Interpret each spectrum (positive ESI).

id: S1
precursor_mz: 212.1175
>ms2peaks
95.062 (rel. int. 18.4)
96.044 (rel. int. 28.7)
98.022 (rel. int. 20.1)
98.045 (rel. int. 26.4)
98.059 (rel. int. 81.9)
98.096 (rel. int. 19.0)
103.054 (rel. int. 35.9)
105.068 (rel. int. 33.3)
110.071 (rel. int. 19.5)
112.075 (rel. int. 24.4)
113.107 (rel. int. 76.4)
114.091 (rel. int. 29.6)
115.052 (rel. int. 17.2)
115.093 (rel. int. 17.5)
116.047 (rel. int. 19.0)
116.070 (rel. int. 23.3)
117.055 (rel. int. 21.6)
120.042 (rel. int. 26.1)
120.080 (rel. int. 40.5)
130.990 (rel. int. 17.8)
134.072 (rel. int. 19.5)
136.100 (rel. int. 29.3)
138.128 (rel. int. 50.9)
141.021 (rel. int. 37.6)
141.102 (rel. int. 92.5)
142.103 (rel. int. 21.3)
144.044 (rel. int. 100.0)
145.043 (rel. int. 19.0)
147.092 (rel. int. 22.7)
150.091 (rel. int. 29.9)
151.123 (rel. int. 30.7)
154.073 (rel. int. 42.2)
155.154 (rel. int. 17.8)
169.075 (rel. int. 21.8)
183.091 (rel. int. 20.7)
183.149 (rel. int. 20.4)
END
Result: Losses from the precursor: C6H6 to 134.072. Low-mass fragments fit 151.123 C9H15N2+, 138.128 C9H16N+, 98.096 C6H12N+, 95.062 C5H7N2+. Eluted at 2.1 min.

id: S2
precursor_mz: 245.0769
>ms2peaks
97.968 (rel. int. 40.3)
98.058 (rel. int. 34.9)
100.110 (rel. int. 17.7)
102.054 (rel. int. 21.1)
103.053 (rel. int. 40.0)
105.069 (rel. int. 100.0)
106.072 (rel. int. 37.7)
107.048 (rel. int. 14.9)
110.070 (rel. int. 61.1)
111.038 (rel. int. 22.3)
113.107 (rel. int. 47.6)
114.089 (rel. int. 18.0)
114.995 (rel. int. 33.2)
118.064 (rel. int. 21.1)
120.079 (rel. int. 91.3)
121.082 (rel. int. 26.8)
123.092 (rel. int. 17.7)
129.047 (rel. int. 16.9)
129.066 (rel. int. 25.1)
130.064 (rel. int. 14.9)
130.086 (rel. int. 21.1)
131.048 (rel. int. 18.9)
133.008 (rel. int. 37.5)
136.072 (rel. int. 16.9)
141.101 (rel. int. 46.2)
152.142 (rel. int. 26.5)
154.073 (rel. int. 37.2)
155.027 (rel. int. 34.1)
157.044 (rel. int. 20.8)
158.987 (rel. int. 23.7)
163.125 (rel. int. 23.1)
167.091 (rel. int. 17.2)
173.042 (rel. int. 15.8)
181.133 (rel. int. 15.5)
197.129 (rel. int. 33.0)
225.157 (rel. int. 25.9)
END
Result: Low-mass fragments fit 123.092 C7H11N2+, 113.107 C6H13N2+, 102.054 C4H8NO2+, 100.110 C6H14N+. Eluted at 2.2 min.

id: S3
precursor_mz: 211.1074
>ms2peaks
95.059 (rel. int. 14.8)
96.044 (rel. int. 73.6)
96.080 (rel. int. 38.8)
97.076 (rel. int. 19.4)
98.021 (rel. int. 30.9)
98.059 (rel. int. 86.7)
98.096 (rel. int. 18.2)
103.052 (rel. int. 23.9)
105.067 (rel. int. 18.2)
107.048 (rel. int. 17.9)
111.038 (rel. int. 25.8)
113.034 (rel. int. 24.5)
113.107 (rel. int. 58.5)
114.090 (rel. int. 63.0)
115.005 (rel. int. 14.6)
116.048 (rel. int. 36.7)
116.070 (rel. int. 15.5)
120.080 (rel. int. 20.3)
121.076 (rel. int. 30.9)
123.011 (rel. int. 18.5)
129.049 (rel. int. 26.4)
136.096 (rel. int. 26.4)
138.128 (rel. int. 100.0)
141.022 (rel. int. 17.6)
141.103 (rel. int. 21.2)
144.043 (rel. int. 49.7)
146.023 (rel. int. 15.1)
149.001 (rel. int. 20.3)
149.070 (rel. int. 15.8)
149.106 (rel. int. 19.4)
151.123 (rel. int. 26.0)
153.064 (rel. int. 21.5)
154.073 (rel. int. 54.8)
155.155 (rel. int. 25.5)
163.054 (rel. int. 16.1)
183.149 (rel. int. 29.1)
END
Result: Low-mass fragments fit 151.123 C9H15N2+, 141.103 C7H13N2O+, 116.070 C5H10NO2+, 113.107 C6H13N2+, 98.096 C6H12N+. Eluted at 2.3 min.

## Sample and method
Source: Photorhabdus or Xenorhabdus
Acquired on: impact
Preparation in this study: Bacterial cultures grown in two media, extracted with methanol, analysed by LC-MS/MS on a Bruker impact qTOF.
Sample metadata: method: Bruker impact qTOF LC-MS/MS; material: bacterial culture extract; extract: methanol
Title: PhotoXeno Thai screen
Keywords: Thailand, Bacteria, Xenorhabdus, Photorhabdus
